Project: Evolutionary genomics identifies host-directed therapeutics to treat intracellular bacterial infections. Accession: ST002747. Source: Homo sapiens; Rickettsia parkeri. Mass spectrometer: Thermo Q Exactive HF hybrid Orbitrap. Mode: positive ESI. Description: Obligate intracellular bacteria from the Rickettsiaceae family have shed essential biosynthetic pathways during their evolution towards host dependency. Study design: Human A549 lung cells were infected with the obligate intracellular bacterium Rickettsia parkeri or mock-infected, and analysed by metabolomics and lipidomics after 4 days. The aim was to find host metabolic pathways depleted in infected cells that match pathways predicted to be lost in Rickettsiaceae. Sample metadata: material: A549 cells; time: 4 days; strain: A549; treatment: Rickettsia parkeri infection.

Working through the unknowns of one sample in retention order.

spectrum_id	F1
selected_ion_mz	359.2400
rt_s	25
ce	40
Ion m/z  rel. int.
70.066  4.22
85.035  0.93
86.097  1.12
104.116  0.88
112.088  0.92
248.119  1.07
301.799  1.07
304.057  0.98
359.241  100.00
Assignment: Likely formula C15H30N6O4 ([M+H]+, ion C15H31N6O4+). A better scan would help confirm this. Estimated probability 0.92.
Fragment ions: 70.066: C4H8N+; 86.097: C5H12N+; 112.088: C5H10N3+; 359.241: precursor

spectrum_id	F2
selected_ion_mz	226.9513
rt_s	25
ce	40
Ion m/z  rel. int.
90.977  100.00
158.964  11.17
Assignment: Probably not a sample metabolite as such: salt cluster ion, C3H3O6Na4+. Estimated probability 0.97.

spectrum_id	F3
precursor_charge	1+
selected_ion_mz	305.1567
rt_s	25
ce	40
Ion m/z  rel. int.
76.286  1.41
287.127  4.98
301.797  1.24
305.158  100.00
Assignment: Ion formula C12H26NaO7+; adduct and structure open. Another ion of the same compound would help confirm this.

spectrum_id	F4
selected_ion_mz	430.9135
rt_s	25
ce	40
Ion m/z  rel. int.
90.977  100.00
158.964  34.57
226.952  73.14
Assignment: Likely inorganic or metal-containing ion. Estimated probability 0.80.

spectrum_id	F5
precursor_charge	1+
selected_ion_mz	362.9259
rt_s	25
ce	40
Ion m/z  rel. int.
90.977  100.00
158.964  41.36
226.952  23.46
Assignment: Likely inorganic or metal-containing ion. Estimated probability 0.80.

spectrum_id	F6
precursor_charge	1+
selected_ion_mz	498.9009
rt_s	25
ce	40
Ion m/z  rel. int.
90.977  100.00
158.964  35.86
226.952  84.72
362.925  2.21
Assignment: Probably not a sample metabolite as such: salt cluster ion, C7H3O10F6Na6+. Estimated probability 0.96.

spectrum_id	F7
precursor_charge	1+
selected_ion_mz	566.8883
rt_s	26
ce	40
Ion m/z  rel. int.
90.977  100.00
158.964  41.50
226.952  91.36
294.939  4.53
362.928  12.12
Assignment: Likely inorganic or metal-containing ion. Estimated probability 0.80.

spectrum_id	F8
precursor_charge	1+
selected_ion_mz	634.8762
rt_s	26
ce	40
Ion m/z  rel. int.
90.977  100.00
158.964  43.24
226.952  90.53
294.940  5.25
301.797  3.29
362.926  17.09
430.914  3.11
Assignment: Likely inorganic or metal-containing ion. Estimated probability 0.80.
